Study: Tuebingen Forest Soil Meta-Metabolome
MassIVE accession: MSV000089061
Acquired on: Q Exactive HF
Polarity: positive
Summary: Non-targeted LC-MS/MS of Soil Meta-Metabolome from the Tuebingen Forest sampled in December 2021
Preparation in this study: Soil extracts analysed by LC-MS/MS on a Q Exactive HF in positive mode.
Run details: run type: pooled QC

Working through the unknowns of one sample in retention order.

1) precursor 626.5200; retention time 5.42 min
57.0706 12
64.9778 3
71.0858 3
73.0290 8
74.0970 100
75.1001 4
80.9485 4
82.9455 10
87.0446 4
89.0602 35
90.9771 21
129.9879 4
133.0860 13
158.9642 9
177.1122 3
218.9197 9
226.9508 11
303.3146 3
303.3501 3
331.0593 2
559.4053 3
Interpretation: Best ion formula, uncertain: C33H72NO9+. This spectrum alone may not be enough to confirm it.
Peak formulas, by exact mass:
- 57.0706 C4H9+
- 73.0290 C3H5O2+
- 87.0446 C4H7O2+

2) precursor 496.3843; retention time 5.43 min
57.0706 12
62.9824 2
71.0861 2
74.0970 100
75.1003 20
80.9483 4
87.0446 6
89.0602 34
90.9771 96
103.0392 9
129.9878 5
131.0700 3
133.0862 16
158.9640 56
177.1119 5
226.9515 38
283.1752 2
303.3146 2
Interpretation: The ion is C25H54NO8+. Much of the strong signal is not assigned to this ion.

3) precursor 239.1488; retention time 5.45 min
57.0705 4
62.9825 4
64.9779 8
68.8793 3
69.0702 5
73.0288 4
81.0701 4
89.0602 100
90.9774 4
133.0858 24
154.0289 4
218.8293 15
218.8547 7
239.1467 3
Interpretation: [M+H]+ of C10H22O6, probably pentaethylene glycol, OCCOCCOCCOCCOCCO. Class: Organooxygen compounds.
Peak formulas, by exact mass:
- 57.0705 C4H9+
- 69.0702 C5H9+
- 73.0288 C3H5O2+
- 89.0602 C4H9O2+
- 133.0858 C6H13O3+
Candidates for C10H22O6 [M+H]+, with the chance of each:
- 86% pentaethylene glycol, OCCOCCOCCOCCOCCO
- 14% not listed

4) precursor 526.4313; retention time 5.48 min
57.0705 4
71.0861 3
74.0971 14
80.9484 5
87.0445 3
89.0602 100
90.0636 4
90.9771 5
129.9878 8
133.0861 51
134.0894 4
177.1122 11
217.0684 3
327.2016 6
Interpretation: Best ion formula, uncertain: C27H60NO8+.
Peak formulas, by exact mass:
- 327.2016 C14H31O8+
Candidates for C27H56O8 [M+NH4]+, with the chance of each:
- 24% CCCCCCCCCCCCCOCCOCCOCCOCCOCCOCCOCCO
- 3% CC(C)CCCCCCCCCCOCCOCCOCCOCCOCCOCCOCCO
- 3% CCCCCCCCCCCC(C)OCCOCCOCCOCCOCCOCCOCCO (in silico)
- 70% not listed

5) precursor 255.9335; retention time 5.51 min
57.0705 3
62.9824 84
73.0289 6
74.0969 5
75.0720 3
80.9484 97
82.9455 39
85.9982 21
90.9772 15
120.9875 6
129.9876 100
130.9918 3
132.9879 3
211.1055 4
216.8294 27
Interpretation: Likely inorganic or metal-containing ion.

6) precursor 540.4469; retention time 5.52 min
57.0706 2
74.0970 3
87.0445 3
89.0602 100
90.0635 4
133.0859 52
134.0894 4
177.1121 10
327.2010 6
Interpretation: Tentatively CCCCCCCCCCCCCCOCCOCCOCCOCCOCCOCCOCCO or a related isomer (C28H58O8, [M+NH4]+).
Candidates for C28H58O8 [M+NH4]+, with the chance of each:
- 59% CCCCCCCCCCCCCCOCCOCCOCCOCCOCCOCCOCCO
- 41% not listed

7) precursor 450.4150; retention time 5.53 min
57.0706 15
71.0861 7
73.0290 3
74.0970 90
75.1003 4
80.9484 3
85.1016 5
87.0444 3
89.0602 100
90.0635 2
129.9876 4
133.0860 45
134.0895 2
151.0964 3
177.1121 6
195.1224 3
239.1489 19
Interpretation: Best ion formula, uncertain: C25H56NO5+.
Peak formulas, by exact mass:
- 57.0706 C4H9+
- 71.0861 C5H11+
- 85.1016 C6H13+

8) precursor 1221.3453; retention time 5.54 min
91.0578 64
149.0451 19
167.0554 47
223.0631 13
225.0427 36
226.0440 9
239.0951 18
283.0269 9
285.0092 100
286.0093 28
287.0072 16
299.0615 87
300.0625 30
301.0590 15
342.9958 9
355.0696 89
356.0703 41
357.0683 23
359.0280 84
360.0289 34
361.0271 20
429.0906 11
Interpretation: Likely siloxane background ion.

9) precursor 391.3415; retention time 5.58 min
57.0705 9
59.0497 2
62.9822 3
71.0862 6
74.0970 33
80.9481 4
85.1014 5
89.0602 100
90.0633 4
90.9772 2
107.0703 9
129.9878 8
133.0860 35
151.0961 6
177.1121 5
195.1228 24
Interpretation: Tentatively 2-[2-[2-(2-tetradecoxyethoxy)ethoxy]ethoxy]ethanol, CCCCCCCCCCCCCCOCCOCCOCCOCCO or a related isomer (C22H46O5, [M+H]+).
Peak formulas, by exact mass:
- 57.0705 C4H9+
- 71.0862 C5H11+
- 85.1014 C6H13+
- 107.0703 C4H11O3+
- 151.0961 C6H15O4+
- 195.1228 C8H19O5+
Candidates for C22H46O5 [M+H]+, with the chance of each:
- 70% 2-[2-[2-(2-tetradecoxyethoxy)ethoxy]ethoxy]ethanol, CCCCCCCCCCCCCCOCCOCCOCCOCCO
- 30% not listed

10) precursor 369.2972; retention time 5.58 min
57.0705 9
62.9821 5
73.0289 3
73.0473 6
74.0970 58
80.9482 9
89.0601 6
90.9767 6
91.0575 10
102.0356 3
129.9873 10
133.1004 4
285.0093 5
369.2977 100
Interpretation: Best ion formula, uncertain: C20H42NaO4+. This ion alone may not settle the call.

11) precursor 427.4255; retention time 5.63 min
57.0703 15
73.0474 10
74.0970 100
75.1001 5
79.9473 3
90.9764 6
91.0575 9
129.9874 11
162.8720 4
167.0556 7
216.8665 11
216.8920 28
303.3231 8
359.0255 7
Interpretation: Low-mass fragments fit 74.0970 C4H12N+, 57.0703 C4H9+. Formula candidates: C26H55N2O2+, score 0.22. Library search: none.

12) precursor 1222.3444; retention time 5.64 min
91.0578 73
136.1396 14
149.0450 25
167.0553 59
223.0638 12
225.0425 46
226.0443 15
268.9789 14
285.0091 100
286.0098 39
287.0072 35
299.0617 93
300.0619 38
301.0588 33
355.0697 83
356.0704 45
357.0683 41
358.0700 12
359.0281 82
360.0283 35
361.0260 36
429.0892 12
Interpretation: Likely siloxane background ion.

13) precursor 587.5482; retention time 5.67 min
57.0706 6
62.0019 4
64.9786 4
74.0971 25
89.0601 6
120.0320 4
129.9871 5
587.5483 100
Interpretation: Low-mass fragments fit 89.0601 C4H9O2+, 74.0971 C4H12N+. No confident formula. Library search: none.

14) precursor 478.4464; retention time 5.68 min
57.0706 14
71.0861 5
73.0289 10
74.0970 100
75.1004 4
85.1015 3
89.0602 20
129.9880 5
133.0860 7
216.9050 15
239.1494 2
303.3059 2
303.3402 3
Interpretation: Low-mass fragments fit 133.0860 C6H13O3+, 89.0602 C4H9O2+, 74.0970 C4H12N+, 73.0289 C3H5O2+. No confident formula. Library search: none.

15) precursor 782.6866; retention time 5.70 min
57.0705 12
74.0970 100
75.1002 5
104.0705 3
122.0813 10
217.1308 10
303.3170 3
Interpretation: Low-mass fragments fit 122.0813 C4H12NO3+, 74.0970 C4H12N+. No confident formula. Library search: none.

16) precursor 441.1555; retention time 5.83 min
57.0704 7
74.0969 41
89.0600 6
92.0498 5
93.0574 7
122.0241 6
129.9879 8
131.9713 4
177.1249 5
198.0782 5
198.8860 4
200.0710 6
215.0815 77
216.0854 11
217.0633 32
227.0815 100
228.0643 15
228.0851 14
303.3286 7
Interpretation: Low-mass fragments fit 92.0498 C6H6N+, 89.0600 C4H9O2+, 74.0969 C4H12N+, 57.0704 C4H9+. No confident formula. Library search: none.

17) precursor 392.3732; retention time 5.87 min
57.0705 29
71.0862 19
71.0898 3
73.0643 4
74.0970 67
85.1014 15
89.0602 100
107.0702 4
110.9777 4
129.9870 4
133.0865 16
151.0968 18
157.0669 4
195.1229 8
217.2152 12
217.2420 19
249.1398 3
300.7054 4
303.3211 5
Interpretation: Best ion formula, uncertain: C22H50NO4+.
Peak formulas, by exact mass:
- 57.0705 C4H9+
- 71.0862 C5H11+
- 85.1014 C6H13+
- 107.0702 C4H11O3+
- 151.0968 C6H15O4+

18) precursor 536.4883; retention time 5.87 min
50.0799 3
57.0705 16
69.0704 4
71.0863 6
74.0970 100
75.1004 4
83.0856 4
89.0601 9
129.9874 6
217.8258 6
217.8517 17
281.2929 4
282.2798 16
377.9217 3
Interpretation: Low-mass fragments fit 89.0601 C4H9O2+, 74.0970 C4H12N+. No confident formula. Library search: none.

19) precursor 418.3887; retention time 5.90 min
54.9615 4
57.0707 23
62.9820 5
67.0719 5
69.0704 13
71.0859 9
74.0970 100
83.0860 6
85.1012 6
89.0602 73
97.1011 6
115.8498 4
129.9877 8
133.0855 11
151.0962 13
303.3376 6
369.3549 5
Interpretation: Best ion formula, uncertain: C24H52NO4+.
Peak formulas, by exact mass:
- 57.0707 C4H9+
- 69.0704 C5H9+
- 71.0859 C5H11+
- 83.0860 C6H11+
- 85.1012 C6H13+
- 97.1011 C7H13+
- 151.0962 C6H15O4+

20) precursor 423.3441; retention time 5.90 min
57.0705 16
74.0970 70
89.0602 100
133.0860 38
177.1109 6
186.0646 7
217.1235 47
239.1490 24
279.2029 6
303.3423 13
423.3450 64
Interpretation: Likely formula C24H48O4 ([M+Na]+, ion C24H48NaO4+).
Peak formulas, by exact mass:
- 57.0705 C4H9+
- 423.3450 precursor
Candidates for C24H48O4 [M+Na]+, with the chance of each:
- 18% 2-[2-[2-[(Z)-octadec-9-enoxy]ethoxy]ethoxy]ethanol, CCCCCCCCC=CCCCCCCCCOCCOCCOCCO
- 3% 1-O-(2R-methoxy-4Z-eicosenyl)-glycerol, CCCCCCCCCCCCCCCC=CCC(COCC(O)CO)OC
- 79% not listed

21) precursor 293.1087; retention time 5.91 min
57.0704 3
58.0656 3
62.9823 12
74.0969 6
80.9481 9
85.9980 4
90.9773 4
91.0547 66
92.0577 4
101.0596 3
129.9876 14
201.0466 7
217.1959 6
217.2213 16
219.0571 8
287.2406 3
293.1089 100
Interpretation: [M+H]+ of C19H17OP; best candidate, uncertain: Benzyldiphenylphosphine oxide, O=P(Cc1ccccc1)(c1ccccc1)c1ccccc1.

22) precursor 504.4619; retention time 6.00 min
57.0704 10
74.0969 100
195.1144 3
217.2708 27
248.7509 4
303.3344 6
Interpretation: Low-mass fragments fit 74.0969 C4H12N+, 57.0704 C4H9+. Formula candidates: C29H62NO5+, score 0.62. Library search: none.
